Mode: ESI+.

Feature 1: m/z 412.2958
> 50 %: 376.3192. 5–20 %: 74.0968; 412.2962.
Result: Precursor loses HCl to 376.3192. Fragments with one fitting formula: 74.0968 C4H12N+. No confident formula. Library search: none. Observed at 11.8 min.

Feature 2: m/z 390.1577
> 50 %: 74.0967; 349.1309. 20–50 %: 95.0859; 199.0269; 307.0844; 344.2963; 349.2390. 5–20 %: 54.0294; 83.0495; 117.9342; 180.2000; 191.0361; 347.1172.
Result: Fragments with one fitting formula: 95.0859 C7H11+, 83.0495 C5H7O+, 74.0967 C4H12N+. No confident formula. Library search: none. Observed at 11.0 min.

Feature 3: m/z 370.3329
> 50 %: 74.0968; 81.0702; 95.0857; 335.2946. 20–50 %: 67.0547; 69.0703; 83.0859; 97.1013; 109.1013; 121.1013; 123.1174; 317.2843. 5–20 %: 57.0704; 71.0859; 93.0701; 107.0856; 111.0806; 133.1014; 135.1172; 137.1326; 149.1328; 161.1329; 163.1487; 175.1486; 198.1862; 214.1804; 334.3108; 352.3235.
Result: Ion C22H44NO3+, likely [M+H]+ of C22H43NO3; structure open. Confidence 0.80. Observed at 11.3 min.
Annotated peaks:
- 57.0704: C4H9+
- 67.0547: C5H7+
- 69.0703: C5H9+
- 71.0859: C5H11+
- 74.0968: C4H12N+
- 81.0702: C6H9+
- 83.0859: C6H11+
- 93.0701: C7H9+
- 95.0857: C7H11+
- 97.1013: C7H13+
- 107.0856: C8H11+
- 109.1013: C8H13+
- 111.0806: C7H11O+
- 123.1174: C9H15+
- 133.1014: C10H13+
- 135.1172: C10H15+
- 137.1326: C10H17+
- 149.1328: C11H17+
- 161.1329: C12H17+
- 163.1487: C12H19+
- 175.1486: C13H19+
- 198.1862: C12H24NO+
- 214.1804: C12H24NO2+
- 317.2843: C22H37O+ (2 H2O + NH3 lost)
- 334.3108: C22H40NO+ (2 H2O lost)
- 335.2946: C22H39O2+ (H2O + NH3 lost)

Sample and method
MS platform: Q Exactive
Material: Tomato
Extract: methanol-water 1:1
Method: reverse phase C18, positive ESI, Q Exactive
Project: Burger ingredients common human diet
